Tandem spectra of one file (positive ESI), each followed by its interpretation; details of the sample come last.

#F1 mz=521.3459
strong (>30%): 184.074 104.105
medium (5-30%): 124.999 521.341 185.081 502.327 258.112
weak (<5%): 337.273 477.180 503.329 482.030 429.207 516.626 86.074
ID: Ion C26H51NO7P+, likely [M+H]+ of C26H50NO7P; structure open. What was isolated is the M+1 isotope of that ion. (p = 0.73). tR 354 s.

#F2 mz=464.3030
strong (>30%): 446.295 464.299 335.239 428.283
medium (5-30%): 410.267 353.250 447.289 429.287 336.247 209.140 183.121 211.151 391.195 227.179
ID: Losses from the precursor: 2 H2O to 428.283. Ion formula C26H42NO6+; adduct and structure open. This scan alone may not settle the call. tR 231 s.

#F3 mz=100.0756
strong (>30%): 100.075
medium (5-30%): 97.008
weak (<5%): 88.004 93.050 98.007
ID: Ion formula C5H10NO+; adduct and structure open. tR 32 s.

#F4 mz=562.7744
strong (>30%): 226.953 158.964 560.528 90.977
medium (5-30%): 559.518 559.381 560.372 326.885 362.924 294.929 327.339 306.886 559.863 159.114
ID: Unassigned. tR 578 s.

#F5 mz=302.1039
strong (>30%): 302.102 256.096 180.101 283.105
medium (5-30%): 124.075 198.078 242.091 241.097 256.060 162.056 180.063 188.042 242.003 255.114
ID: Losses from the precursor: CH2O2 to 256.096, C2H6O to 256.060. Ion formula probably C16H16NO5+. This scan alone may not settle the call. tR 197 s.

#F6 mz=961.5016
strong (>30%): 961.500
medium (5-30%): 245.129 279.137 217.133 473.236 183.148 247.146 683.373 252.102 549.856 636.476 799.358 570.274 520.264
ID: Ion formula probably C49H69N8O12+. This scan alone may not settle the call. (p = 0.79). tR 200 s.
Possible structures for C49H68N8O12 [M+H]+ (probability): CCC(C)C(NC(=O)C1CCCN1C(=O)C(CCC(=O)O)NC(=O)C(NC(=O)C(Cc1ccccc1)NC(=O)C1CCCN1C(=O)C(N)Cc1ccc(O)cc1)C(C)C)C(=O)N1CCCC1C(=O)O: 0.09; CCC(C)C(NC(=O)C1CCCN1C(=O)C(CCC(=O)N1CCCC1C(=O)O)NC(=O)C(NC(=O)C(Cc1ccccc1)NC(=O)C1CCCN1C(=O)C(N)Cc1ccc(O)cc1)C(C)C)C(=O)O (in silico): 0.03; none of these: 0.88

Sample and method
Sample origin: Homo sapiens
Instrument: impact
Study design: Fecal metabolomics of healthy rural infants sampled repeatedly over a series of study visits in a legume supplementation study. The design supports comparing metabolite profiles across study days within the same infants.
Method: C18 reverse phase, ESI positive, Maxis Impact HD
Clinical group: healthy
Extract: ethanol-water (9:1)
Time: day 12
Material: feces
Title: Malawi Legume Study
